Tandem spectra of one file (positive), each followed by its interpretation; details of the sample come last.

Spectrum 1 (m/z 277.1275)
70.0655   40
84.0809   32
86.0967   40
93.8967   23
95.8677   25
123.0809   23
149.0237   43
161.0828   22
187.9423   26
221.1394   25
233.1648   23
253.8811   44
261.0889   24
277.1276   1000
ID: Ion formula C11H18N4NaO3+; adduct and structure open. Another ion of the same compound would help confirm this. It comes off at 0.5 min.
Assigned peaks: 277.1276: C11H18N4NaO3+ (precursor) | 161.0828: C8H9N4+ | 149.0237: C8H5O3+ | 123.0809: C8H11O+ | 86.0967: C5H12N+ | 84.0809: C5H10N+ | 70.0655: C4H8N+

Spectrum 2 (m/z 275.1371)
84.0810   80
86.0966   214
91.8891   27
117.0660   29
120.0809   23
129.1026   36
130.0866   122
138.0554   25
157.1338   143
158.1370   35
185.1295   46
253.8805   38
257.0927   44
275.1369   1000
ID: Tentatively N-(4-aminobutyl)-3-(3,4-dihydroxyphenyl)propanimidic acid, NCCCCNC(=O)CCc1ccc(O)c(O)c1 (C13H20N2O3, [M+Na]+). Another ion of the same compound would help confirm this. It comes off at 0.6 min.
Assigned peaks: 275.1369: C13H20N2NaO3+ (precursor) | 185.1295: C9H17N2O2+ | 157.1338: C8H17N2O+ | 138.0554: C7H8NO2+ | 130.0866: C6H12NO2+ | 129.1026: C6H13N2O+ | 120.0809: C8H10N+ | 117.0660: C4H9N2O2+ | 86.0966: C5H12N+ | 84.0810: C5H10N+

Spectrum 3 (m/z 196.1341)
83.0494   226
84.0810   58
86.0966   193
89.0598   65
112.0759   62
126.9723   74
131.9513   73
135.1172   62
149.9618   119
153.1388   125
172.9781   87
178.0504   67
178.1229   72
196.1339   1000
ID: Tentative composition C11H18NO2+. It comes off at 2.8 min.

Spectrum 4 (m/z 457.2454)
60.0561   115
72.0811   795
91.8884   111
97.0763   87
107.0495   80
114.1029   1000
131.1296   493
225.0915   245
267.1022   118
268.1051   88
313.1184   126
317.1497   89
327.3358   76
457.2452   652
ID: Ranked ion formulas (unconfirmed): C24H33N4O5+ 0.34. Small ions: 131.1296 C5H15N4+, 114.1029 C5H12N3+, 107.0495 C7H7O+, 97.0763 C5H9N2+, 72.0811 C4H10N+. It comes off at 3.2 min.

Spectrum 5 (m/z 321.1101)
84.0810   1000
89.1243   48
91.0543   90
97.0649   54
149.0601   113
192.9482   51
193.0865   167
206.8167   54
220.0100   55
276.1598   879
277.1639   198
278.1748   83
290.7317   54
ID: Small ions: 97.0649 C6H9O+, 91.0543 C7H7+, 84.0810 C5H10N+. Possible markers: 84.0810 (lysine or pipecolate immonium). It comes off at 3.9 min.

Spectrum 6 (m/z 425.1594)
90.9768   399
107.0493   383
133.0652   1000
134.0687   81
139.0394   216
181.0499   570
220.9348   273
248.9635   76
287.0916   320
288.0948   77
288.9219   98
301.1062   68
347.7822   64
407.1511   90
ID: Tentative composition C24H25O7+. It comes off at 4.2 min.
Assigned peaks: 407.1511: C24H23O6+ | 287.0916: C16H15O5+ | 181.0499: C9H9O4+ | 139.0394: C7H7O3+ | 133.0652: C9H9O+ | 107.0493: C7H7O+

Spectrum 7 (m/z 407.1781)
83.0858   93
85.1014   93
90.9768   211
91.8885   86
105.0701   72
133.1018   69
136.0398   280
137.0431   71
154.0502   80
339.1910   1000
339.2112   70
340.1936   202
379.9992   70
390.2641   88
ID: Small ions: 154.0502 C7H8NO3+, 133.1018 C10H13+, 105.0701 C8H9+, 85.1014 C6H13+, 83.0858 C6H11+. It comes off at 5.5 min.

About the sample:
Organism or sample type: Homo sapiens
Acquired on: Q Exactive
Preparation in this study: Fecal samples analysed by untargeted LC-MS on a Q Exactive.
Material: feces
Clinical group: inflammatory bowel disease
Project: IBD Stool Samples Metabolomics
